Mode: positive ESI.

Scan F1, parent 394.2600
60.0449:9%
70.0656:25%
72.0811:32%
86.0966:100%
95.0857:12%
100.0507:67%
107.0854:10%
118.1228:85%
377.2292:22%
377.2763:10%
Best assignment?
Formula candidates: C23H32N5O+ (score 0.81, explains 73%). Top candidate: [M+H]+ of C23H31N5O. Assuming C23H32N5O+: assigned ions: 118.1228 C6H16NO+, 107.0854 C8H11+, 100.0507 C3H6N3O+, 95.0857 C7H11+, 86.0966 C5H12N+, 72.0811 C4H10N+, 70.0656 C4H8N+, 60.0449 C2H6NO+. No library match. RT 230 s.

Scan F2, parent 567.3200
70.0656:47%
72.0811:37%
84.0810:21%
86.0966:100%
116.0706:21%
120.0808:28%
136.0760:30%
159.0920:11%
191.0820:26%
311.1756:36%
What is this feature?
Fragments with one fitting formula: 159.0920 C10H11N2+, 136.0760 C8H10NO+, 120.0808 C8H10N+, 116.0706 C5H10NO2+, 86.0966 C5H12N+, 84.0810 C5H10N+, 72.0811 C4H10N+, 70.0656 C4H8N+. Often a marker: 136.0760 (tyrosine immonium), 120.0808 (phenylalanine immonium), 86.0966 (leucine or isoleucine immonium); isomers are possible. No confident formula. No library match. RT 233 s.

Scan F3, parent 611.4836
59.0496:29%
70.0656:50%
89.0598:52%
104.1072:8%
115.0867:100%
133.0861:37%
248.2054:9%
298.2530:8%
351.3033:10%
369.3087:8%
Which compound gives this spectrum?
Ion formula probably C31H67N2O9+. This ion alone may not settle the call. RT 459 s.
Fragment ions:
- 298.2530 = C21H32N+
- 115.0867 = C5H11N2O+
- 104.1072 = C5H14NO+
- 70.0656 = C4H8N+
- 59.0496 = C3H7O+

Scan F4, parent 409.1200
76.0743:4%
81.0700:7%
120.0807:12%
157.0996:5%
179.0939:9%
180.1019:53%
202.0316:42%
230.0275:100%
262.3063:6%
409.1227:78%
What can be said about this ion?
Fragments with one fitting formula: 120.0807 C8H10N+, 81.0700 C6H9+. Formula candidates: C13H21N4O11+ (score 0.16, explains 88%). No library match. RT 262 s.

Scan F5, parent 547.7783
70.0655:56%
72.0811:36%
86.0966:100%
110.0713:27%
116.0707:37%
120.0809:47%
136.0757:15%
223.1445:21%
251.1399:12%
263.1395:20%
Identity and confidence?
Fragments with one fitting formula: 136.0757 C8H10NO+, 120.0809 C8H10N+, 116.0707 C5H10NO2+, 110.0713 C5H8N3+, 86.0966 C5H12N+, 72.0811 C4H10N+, 70.0655 C4H8N+. Often a marker: 120.0809 (phenylalanine immonium), 110.0713 (histidine immonium), 86.0966 (leucine or isoleucine immonium); isomers are possible. No confident formula. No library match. RT 179 s.

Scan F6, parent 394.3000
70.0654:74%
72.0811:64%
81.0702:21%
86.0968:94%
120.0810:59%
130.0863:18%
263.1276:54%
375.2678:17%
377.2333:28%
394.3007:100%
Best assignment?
Fragments with one fitting formula: 130.0863 C6H12NO2+, 120.0810 C8H10N+, 86.0968 C5H12N+, 81.0702 C6H9+, 72.0811 C4H10N+, 70.0654 C4H8N+. Often a marker: 120.0810 (phenylalanine immonium), 86.0968 (leucine or isoleucine immonium), 70.0654 (proline immonium); isomers are possible. No confident formula. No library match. RT 216 s.

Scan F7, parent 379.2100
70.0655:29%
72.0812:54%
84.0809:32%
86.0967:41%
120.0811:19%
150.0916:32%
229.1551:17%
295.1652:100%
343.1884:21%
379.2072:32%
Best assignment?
Precursor loses 2 H2O to 343.1884. Fragments with one fitting formula: 150.0916 C9H12NO+, 120.0811 C8H10N+, 86.0967 C5H12N+, 84.0809 C5H10N+, 72.0812 C4H10N+, 70.0655 C4H8N+. Often a marker: 120.0811 (phenylalanine immonium), 84.0809 (lysine or pipecolate immonium), 70.0655 (proline immonium); isomers are possible. No confident formula. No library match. RT 27 s.

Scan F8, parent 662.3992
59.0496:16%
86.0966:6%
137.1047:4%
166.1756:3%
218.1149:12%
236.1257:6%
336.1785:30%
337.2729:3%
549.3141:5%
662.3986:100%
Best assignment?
Likely Enniatin B, CC(C)C1OC(=O)C(C(C)C)N(C)C(=O)C(C(C)C)OC(=O)C(C(C)C)N(C)C(=O)C(C(C)C)OC(=O)C(C(C)C)N(C)C1=O (C33H57N3O9, [M+Na]+). Class: Peptidomimetics. RT 427 s.
Chance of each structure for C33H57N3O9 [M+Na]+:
- Enniatin B, CC(C)C1OC(=O)C(C(C)C)N(C)C(=O)C(C(C)C)OC(=O)C(C(C)C)N(C)C(=O)C(C(C)C)OC(=O)C(C(C)C)N(C)C1=O (0.82)
- something else (0.18)
Fragment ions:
- 662.3986 = C33H57N3NaO9+ precursor
- 549.3141 = C27H46N2NaO8+
- 236.1257 = C11H19NNaO3+
- 218.1149 = C11H17NNaO2+
- 137.1047 = C6H14N2Na+
- 86.0966 = C5H12N+
- 59.0496 = C3H7O+

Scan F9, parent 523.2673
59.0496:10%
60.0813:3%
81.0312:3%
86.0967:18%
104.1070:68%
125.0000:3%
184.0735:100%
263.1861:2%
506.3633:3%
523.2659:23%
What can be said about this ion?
Fragments with one fitting formula: 104.1070 C5H14NO+, 86.0967 C5H12N+, 59.0496 C3H7O+. Often a marker: 104.1070 (choline); isomers are possible. No confident formula. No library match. RT 421 s.

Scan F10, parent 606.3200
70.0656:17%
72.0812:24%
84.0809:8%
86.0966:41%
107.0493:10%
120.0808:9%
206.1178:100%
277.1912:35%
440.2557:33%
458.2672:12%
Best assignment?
Ion formula probably C34H44N3O7+. RT 227 s.
Chance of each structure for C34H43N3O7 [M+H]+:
- O=C(CCc1ccc(O)cc1)NCCCCN(CCCNC(=O)CCc1ccc(O)cc1)C(=O)CCc1ccc(O)c(O)c1 (in silico) (0.06)
- O=C(CCc1ccc(O)c(O)c1)NCCCCN(CCCNC(=O)CCc1ccc(O)cc1)C(=O)CCc1ccc(O)cc1 (in silico) (0.04)
- something else (0.90)
Fragment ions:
- 440.2557 = C25H34N3O4+
- 277.1912 = C16H25N2O2+
- 206.1178 = C12H16NO2+
- 120.0808 = C8H10N+
- 107.0493 = C7H7O+
- 86.0966 = C5H12N+
- 84.0809 = C5H10N+
- 72.0812 = C4H10N+
- 70.0656 = C4H8N+

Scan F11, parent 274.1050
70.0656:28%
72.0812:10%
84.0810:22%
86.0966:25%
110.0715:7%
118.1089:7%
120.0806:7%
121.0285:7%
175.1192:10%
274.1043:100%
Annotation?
Ion formula probably C13H17NNaO4+. RT 123 s.
Fragment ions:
- 274.1043 = C13H17NNaO4+ precursor
- 121.0285 = C7H5O2+
- 120.0806 = C8H10N+
- 86.0966 = C5H12N+
- 84.0810 = C5H10N+
- 72.0812 = C4H10N+
- 70.0656 = C4H8N+

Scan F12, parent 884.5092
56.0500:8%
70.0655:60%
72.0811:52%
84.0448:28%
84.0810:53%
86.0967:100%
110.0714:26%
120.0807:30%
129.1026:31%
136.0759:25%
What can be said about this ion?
Fragments with one fitting formula: 136.0759 C8H10NO+, 129.1026 C6H13N2O+, 120.0807 C8H10N+, 110.0714 C5H8N3+, 86.0967 C5H12N+, 84.0810 C5H10N+, 84.0448 C4H6NO+, 72.0811 C4H10N+, 70.0655 C4H8N+, 56.0500 C3H6N+. Often a marker: 136.0759 (tyrosine immonium), 120.0807 (phenylalanine immonium), 110.0714 (histidine immonium); isomers are possible. No confident formula. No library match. RT 274 s.

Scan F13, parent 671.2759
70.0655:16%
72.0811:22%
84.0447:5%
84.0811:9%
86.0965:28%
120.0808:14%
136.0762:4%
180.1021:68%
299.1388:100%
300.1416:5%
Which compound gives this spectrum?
Fragments with one fitting formula: 120.0808 C8H10N+, 86.0965 C5H12N+, 84.0811 C5H10N+, 72.0811 C4H10N+, 70.0655 C4H8N+. Often a marker: 86.0965 (leucine or isoleucine immonium), 70.0655 (proline immonium); isomers are possible. No confident formula. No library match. RT 256 s.

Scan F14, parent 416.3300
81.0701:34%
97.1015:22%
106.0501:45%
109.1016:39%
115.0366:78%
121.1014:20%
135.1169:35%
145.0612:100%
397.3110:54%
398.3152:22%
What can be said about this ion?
Fragments with one fitting formula: 145.0612 C5H9N2O3+, 135.1169 C10H15+, 121.1014 C9H13+, 109.1016 C8H13+, 106.0501 C3H8NO3+, 97.1015 C7H13+, 81.0701 C6H9+. No confident formula. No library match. RT 379 s.

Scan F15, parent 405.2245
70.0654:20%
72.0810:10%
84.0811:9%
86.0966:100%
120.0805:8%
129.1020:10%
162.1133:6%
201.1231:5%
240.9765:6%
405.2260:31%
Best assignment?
Ion formula probably C19H29N6O4+. This ion alone may not settle the call. RT 214 s.
Fragment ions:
- 405.2260 = C19H29N6O4+ precursor
- 201.1231 = C9H17N2O3+
- 162.1133 = C7H16NO3+
- 129.1020 = C6H13N2O+
- 120.0805 = C8H10N+
- 86.0966 = C5H12N+
- 84.0811 = C5H10N+
- 72.0810 = C4H10N+
- 70.0654 = C4H8N+

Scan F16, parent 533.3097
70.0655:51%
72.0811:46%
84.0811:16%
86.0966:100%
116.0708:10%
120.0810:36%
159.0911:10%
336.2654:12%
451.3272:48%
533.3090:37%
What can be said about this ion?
Fragments with one fitting formula: 120.0810 C8H10N+, 116.0708 C5H10NO2+, 86.0966 C5H12N+, 84.0811 C5H10N+, 72.0811 C4H10N+, 70.0655 C4H8N+. Often a marker: 120.0810 (phenylalanine immonium), 86.0966 (leucine or isoleucine immonium), 84.0811 (lysine or pipecolate immonium); isomers are possible. No confident formula. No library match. RT 233 s.

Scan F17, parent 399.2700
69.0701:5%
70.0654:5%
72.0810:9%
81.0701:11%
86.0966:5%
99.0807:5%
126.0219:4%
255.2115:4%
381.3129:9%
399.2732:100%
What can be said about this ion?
Fragments with one fitting formula: 99.0807 C6H11O+, 86.0966 C5H12N+, 81.0701 C6H9+, 72.0810 C4H10N+, 70.0654 C4H8N+, 69.0701 C5H9+. Often a marker: 86.0966 (leucine or isoleucine immonium), 70.0654 (proline immonium); isomers are possible. No confident formula. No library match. RT 238 s.

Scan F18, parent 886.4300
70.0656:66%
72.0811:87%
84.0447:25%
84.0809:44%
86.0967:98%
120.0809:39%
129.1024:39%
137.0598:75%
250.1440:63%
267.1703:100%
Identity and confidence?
Fragments with one fitting formula: 129.1024 C6H13N2O+, 120.0809 C8H10N+, 86.0967 C5H12N+, 84.0809 C5H10N+, 84.0447 C4H6NO+, 72.0811 C4H10N+, 70.0656 C4H8N+. Often a marker: 120.0809 (phenylalanine immonium), 86.0967 (leucine or isoleucine immonium), 84.0809 (lysine or pipecolate immonium); isomers are possible. No confident formula. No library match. RT 252 s.

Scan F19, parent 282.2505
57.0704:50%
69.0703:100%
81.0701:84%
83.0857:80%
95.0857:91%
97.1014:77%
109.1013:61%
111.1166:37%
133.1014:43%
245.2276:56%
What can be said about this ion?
Fragments with one fitting formula: 81.0701 C6H9+, 69.0703 C5H9+, 57.0704 C4H9+. No confident formula. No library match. RT 471 s.

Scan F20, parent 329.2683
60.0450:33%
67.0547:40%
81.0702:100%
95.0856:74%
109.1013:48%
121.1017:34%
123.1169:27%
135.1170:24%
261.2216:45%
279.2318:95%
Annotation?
Ion C19H37O4+, likely [M+H]+ of C19H36O4; structure open. RT 371 s.
Fragment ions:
- 279.2318 = C18H31O2+ (loss of CH6O2)
- 261.2216 = C18H29O+ (loss of CH8O3)
- 135.1170 = C10H15+
- 123.1169 = C9H15+
- 121.1017 = C9H13+
- 109.1013 = C8H13+
- 95.0856 = C7H11+
- 81.0702 = C6H9+
- 67.0547 = C5H7+

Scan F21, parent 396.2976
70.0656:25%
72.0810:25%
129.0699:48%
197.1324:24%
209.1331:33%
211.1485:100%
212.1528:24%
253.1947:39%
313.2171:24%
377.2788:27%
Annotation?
Fragments with one fitting formula: 129.0699 C10H9+, 72.0810 C4H10N+, 70.0656 C4H8N+. Often a marker: 70.0656 (proline immonium); isomers are possible. No confident formula. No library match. RT 248 s.

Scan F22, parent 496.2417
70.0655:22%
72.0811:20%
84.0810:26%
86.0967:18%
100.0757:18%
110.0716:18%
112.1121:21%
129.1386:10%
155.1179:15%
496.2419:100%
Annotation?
Ion C22H34N5O8+, likely [M+H]+ of C22H33N5O8; structure open. Class: Polypeptides. This scan alone may not settle the call. RT 141 s.
Chance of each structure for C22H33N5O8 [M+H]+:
- CC(C)C(NC(=O)C(N)CO)C(=O)NC(CO)C(=O)NC(Cc1ccccc1)C(=O)NCC(=O)O (in silico) (0.18)
- something else (0.82)
Fragment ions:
- 496.2419 = C22H34N5O8+ precursor
- 155.1179 = C8H15N2O+
- 129.1386 = C7H17N2+
- 112.1121 = C7H14N+
- 110.0716 = C5H8N3+
- 100.0757 = C5H10NO+
- 86.0967 = C5H12N+
- 84.0810 = C5H10N+
- 72.0811 = C4H10N+
- 70.0655 = C4H8N+

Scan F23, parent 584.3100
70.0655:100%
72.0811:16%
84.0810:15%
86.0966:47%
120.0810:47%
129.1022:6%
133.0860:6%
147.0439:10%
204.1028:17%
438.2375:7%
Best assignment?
Ion C30H47KN3O6+, likely [M+K]+ of C30H47N3O6; structure open. This ion alone may not settle the call. RT 242 s.
Fragment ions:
- 438.2375 = C20H37KN3O5+
- 204.1028 = C12H14NO2+
- 147.0439 = C9H7O2+
- 129.1022 = C6H13N2O+
- 120.0810 = C8H10N+
- 86.0966 = C5H12N+
- 84.0810 = C5H10N+
- 72.0811 = C4H10N+
- 70.0655 = C4H8N+

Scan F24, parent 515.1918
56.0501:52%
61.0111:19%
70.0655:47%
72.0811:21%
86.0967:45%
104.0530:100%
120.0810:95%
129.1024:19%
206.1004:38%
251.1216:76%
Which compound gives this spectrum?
Fragments with one fitting formula: 129.1024 C6H13N2O+, 120.0810 C8H10N+, 86.0967 C5H12N+, 72.0811 C4H10N+, 70.0655 C4H8N+, 56.0501 C3H6N+. Often a marker: 120.0810 (phenylalanine immonium), 86.0967 (leucine or isoleucine immonium), 70.0655 (proline immonium); isomers are possible. No confident formula. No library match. RT 176 s.

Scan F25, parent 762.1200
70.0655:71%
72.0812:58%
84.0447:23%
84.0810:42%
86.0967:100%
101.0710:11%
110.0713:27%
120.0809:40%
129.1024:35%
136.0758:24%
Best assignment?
Fragments with one fitting formula: 136.0758 C8H10NO+, 129.1024 C6H13N2O+, 120.0809 C8H10N+, 110.0713 C5H8N3+, 101.0710 C4H9N2O+, 86.0967 C5H12N+, 84.0810 C5H10N+, 84.0447 C4H6NO+, 72.0812 C4H10N+, 70.0655 C4H8N+. Often a marker: 136.0758 (tyrosine immonium), 120.0809 (phenylalanine immonium), 110.0713 (histidine immonium); isomers are possible. No confident formula. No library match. RT 292 s.

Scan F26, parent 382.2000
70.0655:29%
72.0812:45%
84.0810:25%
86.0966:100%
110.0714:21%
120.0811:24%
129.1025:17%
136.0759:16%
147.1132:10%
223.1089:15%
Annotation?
Fragments with one fitting formula: 147.1132 C6H15N2O2+, 136.0759 C8H10NO+, 129.1025 C6H13N2O+, 120.0811 C8H10N+, 110.0714 C5H8N3+, 86.0966 C5H12N+, 84.0810 C5H10N+, 72.0812 C4H10N+, 70.0655 C4H8N+. Often a marker: 136.0759 (tyrosine immonium), 120.0811 (phenylalanine immonium), 110.0714 (histidine immonium); isomers are possible. No confident formula. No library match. RT 143 s.

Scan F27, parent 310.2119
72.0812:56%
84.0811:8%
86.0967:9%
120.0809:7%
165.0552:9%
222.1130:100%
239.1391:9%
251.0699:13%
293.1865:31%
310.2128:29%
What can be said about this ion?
Tentatively NCCCCNCCCNC(=O)CCc1ccc(O)c(O)c1 (C16H27N3O3, [M+H]+). Class: Phenols. RT 153 s.
Chance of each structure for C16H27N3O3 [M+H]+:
- NCCCCNCCCNC(=O)CCc1ccc(O)c(O)c1 (0.52)
- NCCCNCCCCNC(=O)CCc1ccc(O)c(O)c1 (0.27)
- something else (0.21)
Fragment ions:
- 310.2128 = C16H28N3O3+ precursor
- 293.1865 = C16H25N2O3+ (loss of NH3)
- 239.1391 = C12H19N2O3+ (loss of C4H9N)
- 222.1130 = C12H16NO3+ (loss of C4H12N2)
- 165.0552 = C9H9O3+
- 120.0809 = C8H10N+
- 86.0967 = C5H12N+
- 84.0811 = C5H10N+
- 72.0812 = C4H10N+

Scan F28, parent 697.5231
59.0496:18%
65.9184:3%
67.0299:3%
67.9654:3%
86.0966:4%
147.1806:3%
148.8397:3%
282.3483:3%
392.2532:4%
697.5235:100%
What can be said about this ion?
Fragments with one fitting formula: 86.0966 C5H12N+, 67.0299 C3H3N2+, 59.0496 C3H7O+. Often a marker: 86.0966 (leucine or isoleucine immonium); isomers are possible. No confident formula. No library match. RT 423 s.

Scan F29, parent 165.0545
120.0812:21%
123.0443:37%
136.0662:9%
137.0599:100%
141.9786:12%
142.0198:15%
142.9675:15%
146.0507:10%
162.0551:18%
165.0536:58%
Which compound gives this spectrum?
Precursor loses CO to 137.0599, C2H2O to 123.0443. Fragments with one fitting formula: 123.0443 C7H7O2+. Formula candidates: C9H9O3+ (score 0.35, explains 28%). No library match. RT 96 s.

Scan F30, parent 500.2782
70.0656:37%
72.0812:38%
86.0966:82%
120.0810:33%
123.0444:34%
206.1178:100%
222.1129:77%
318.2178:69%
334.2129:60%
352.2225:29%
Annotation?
Ion C27H38N3O6+, likely [M+H]+ of C27H37N3O6; structure open. Class: Phenols. RT 188 s.
Chance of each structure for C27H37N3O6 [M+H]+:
- CC(=O)NCCCCN(CCCNC(=O)CCc1ccc(O)cc1)C(=O)CCc1ccc(O)c(O)c1 (in silico) (0.11)
- CC(=O)NCCCCN(CCCNC(=O)CCc1ccc(O)c(O)c1)C(=O)CCc1ccc(O)cc1 (in silico) (0.03)
- something else (0.86)
Fragment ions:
- 352.2225 = C18H30N3O4+
- 334.2129 = C18H28N3O3+
- 318.2178 = C18H28N3O2+
- 222.1129 = C12H16NO3+
- 206.1178 = C12H16NO2+
- 123.0444 = C7H7O2+
- 120.0810 = C8H10N+
- 86.0966 = C5H12N+
- 72.0812 = C4H10N+
- 70.0656 = C4H8N+

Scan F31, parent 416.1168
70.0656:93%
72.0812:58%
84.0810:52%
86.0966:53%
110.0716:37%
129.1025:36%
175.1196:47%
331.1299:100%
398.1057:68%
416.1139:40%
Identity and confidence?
The ion is C15H23NNaO11+. This ion alone may not settle the call. RT 23 s.
Fragment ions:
- 416.1139 = C15H23NNaO11+ precursor
- 398.1057 = C15H21NNaO10+ (loss of H2O)
- 86.0966 = C5H12N+
- 84.0810 = C5H10N+
- 72.0812 = C4H10N+
- 70.0656 = C4H8N+

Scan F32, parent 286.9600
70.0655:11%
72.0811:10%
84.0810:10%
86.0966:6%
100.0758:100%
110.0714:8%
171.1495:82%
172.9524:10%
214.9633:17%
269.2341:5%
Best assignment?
Fragments with one fitting formula: 86.0966 C5H12N+, 84.0810 C5H10N+, 72.0811 C4H10N+, 70.0655 C4H8N+. No confident formula. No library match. RT 14 s.

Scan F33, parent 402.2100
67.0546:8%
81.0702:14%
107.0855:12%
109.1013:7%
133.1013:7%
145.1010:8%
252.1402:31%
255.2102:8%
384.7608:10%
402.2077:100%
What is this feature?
Fragments with one fitting formula: 145.1010 C11H13+, 133.1013 C10H13+, 109.1013 C8H13+, 107.0855 C8H11+, 81.0702 C6H9+, 67.0546 C5H7+. No confident formula. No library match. RT 321 s.

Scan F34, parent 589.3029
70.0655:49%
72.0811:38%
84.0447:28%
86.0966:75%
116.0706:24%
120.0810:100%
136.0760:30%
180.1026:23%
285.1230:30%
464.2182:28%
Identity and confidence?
Ion formula probably C33H41N4O6+. RT 221 s.
Fragment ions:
- 464.2182 = C26H30N3O5+
- 285.1230 = C16H17N2O3+
- 180.1026 = C10H14NO2+
- 136.0760 = C8H10NO+
- 120.0810 = C8H10N+
- 116.0706 = C5H10NO2+
- 86.0966 = C5H12N+
- 84.0447 = C4H6NO+
- 72.0811 = C4H10N+
- 70.0655 = C4H8N+

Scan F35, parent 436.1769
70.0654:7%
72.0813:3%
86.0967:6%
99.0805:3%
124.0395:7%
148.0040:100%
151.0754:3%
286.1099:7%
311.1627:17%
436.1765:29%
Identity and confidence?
Ion C20H31NNaO6S+, likely [M+Na]+ of C20H31NO6S; structure open. This ion alone may not settle the call. RT 239 s.
Fragment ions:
- 436.1765 = C20H31NNaO6S+ precursor
- 311.1627 = C18H24NaO3+
- 286.1099 = C11H21NNaO4S+
- 124.0395 = C6H6NO2+
- 86.0967 = C5H12N+
- 70.0654 = C4H8N+

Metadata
Organism or sample type: Mus musculus
Instrument: Q Exactive
Study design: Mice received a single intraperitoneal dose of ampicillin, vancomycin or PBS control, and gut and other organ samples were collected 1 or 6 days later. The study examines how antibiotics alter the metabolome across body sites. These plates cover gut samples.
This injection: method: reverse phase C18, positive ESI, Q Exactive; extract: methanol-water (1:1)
Project: ABX 3D Mouse Plates 1-16
Keywords: 3DMouse
